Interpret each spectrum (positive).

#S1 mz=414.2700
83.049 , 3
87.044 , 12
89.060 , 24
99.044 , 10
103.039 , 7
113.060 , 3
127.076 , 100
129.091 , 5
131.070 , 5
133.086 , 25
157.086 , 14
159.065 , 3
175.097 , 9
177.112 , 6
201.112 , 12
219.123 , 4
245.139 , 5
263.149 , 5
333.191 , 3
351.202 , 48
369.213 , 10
Losses from the precursor: C2H7N to 369.213. Fragment formulas: 351.202 C16H31O8+, 127.076 C7H11O2+, 89.060 C4H9O2+. C18H40NO9+; most likely C18H36O9 as [M+NH4]+. No structure assigned. Confidence 0.83. RT = 4.3 min

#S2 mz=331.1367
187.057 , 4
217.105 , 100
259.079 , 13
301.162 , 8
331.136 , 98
Assigned ions: 259.079 C9H16NaO7+, 217.105 C8H18NaO5+, 187.057 C6H12NaO5+. Ion formula probably C13H24NaO8+. Confidence 0.88. RT = 4.3 min

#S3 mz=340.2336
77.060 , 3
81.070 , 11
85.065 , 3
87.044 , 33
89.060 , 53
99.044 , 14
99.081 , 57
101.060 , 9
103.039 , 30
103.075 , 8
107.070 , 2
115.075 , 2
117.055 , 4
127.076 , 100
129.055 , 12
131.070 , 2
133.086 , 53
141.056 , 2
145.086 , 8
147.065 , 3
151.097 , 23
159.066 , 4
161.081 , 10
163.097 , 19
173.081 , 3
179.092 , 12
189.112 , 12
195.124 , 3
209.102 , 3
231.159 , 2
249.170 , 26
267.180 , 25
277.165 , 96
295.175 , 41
Losses from the precursor: C2H7N to 295.175, C3H9NO2 to 249.170. Assigned ions: 277.165 C13H25O6+, 127.076 C7H11O2+, 99.081 C6H11O+, 89.060 C4H9O2+. Ion formula probably C15H34NO7+. Confidence 0.59. RT = 4.4 min

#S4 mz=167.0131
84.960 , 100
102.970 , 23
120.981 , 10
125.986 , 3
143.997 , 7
Reads as inorganic or metal-containing ion. Confidence 0.80. RT = 4.9 min

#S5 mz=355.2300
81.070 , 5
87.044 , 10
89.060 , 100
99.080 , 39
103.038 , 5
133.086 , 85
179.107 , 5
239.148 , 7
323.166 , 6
Small ions: 99.080 C6H11O+, 89.060 C4H9O2+, 87.044 C4H7O2+. Often a marker: 89.060 (polyethylene glycol unit); isomers are possible. Formula: undetermined. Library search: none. RT = 4.2 min

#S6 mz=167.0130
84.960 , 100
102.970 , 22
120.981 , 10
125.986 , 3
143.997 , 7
Reads as inorganic or metal-containing ion. Confidence 0.80. RT = 4.6 min

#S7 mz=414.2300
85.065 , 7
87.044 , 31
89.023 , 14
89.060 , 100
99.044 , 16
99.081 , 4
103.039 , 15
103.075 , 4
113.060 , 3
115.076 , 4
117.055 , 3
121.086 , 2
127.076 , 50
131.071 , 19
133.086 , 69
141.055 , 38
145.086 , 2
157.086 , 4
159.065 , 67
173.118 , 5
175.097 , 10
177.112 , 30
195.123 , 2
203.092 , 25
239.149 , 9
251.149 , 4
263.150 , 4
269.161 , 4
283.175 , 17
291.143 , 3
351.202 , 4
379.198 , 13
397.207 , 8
Small ions: 159.065 C7H11O4+, 127.076 C7H11O2+, 89.060 C4H9O2+. Often a marker: 89.060 (polyethylene glycol unit); isomers are possible. Candidate ion formulas, none certain: C21H36NO5S+, score 0.19. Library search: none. RT = 4.9 min

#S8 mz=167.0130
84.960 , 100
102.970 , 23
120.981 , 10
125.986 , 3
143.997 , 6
Reads as inorganic or metal-containing ion. Confidence 0.80. RT = 4.4 min

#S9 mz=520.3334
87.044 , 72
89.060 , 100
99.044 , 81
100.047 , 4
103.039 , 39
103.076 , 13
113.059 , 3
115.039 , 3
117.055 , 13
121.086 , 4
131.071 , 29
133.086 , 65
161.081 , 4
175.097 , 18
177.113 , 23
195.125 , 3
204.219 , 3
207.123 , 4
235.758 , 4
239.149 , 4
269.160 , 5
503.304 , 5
Likely undecaethylene glycol, OCCOCCOCCOCCOCCOCCOCCOCCOCCOCCOCCO or a close isomer (C22H46O12, [M+NH4]+). Likely class: Organooxygen compounds. Confidence 0.75. RT = 4.3 min.
Possible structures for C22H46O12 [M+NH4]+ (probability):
- 0.18 undecaethylene glycol, OCCOCCOCCOCCOCCOCCOCCOCCOCCOCCOCCO
- 0.82 not listed

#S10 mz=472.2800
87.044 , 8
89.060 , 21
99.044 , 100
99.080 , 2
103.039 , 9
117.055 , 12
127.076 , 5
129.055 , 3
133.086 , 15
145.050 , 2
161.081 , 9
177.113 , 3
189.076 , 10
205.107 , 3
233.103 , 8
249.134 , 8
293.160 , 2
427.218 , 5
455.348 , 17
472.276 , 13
Small ions: 117.055 C5H9O3+, 99.044 C5H7O2+, 89.060 C4H9O2+. Often a marker: 89.060 (polyethylene glycol unit); isomers are possible. Candidate ion formulas, none certain: C22H44NNaO6P+, score 0.13. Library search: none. RT = 4.7 min

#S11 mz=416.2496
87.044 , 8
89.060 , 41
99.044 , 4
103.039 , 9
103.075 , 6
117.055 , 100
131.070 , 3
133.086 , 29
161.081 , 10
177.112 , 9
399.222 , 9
Fragments: 161.081 C7H13O4+, 117.055 C5H9O3+, 89.060 C4H9O2+. [M+NH4]+ of C17H34O10; best candidate, uncertain: COC(=O)COCCOCCOCCOCCOCCOCCOCCO. Likely class: Carboxylic acids and derivatives. Confidence 0.69. RT = 4.3 min.
Possible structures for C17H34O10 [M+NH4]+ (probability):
- 0.69 COC(=O)COCCOCCOCCOCCOCCOCCOCCO
- 0.04 O=C(O)CCOCCOCCOCCOCCOCCOCCOCCO
- 0.27 not listed

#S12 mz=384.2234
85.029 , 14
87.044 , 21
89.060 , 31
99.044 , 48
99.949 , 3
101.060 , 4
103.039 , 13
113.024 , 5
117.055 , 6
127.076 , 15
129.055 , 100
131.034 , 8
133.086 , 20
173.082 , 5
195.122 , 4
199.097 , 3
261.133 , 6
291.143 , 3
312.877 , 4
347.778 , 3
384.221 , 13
Ion formula probably C16H34NO9+. Confidence 0.68. RT = 4.2 min.
Possible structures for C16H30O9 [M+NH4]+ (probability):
- 0.11 OCCOCCOCCOC=COC=COCCOCCOCCO
- 0.89 not listed

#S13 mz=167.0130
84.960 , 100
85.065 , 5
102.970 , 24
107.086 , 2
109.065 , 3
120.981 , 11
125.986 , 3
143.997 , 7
Reads as inorganic or metal-containing ion. Confidence 0.80. RT = 4.2 min

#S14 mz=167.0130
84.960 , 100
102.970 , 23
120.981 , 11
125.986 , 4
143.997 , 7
Reads as inorganic or metal-containing ion. Confidence 0.80. RT = 4.3 min

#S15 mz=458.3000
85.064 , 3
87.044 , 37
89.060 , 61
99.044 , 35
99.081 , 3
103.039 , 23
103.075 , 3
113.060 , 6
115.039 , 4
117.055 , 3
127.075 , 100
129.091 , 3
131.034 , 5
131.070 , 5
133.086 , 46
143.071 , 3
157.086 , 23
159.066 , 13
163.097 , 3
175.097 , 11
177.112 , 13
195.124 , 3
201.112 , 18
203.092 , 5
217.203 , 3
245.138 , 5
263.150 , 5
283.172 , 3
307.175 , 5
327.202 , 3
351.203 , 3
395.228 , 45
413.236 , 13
Small ions: 127.075 C7H11O2+, 89.060 C4H9O2+, 87.044 C4H7O2+. Often a marker: 89.060 (polyethylene glycol unit); isomers are possible. Formula: undetermined. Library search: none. RT = 4.5 min

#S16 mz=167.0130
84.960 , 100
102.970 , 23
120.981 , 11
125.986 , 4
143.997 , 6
Reads as inorganic or metal-containing ion. Confidence 0.80. RT = 4.5 min

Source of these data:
Source given for the study: environmental samples
Acquired on: Q Exactive
Study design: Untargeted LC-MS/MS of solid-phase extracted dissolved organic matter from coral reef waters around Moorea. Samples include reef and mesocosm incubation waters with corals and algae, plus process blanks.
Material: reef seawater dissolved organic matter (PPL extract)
Extract: solid-phase extraction (PPL)
Setting: coral reef, Moorea
Dataset: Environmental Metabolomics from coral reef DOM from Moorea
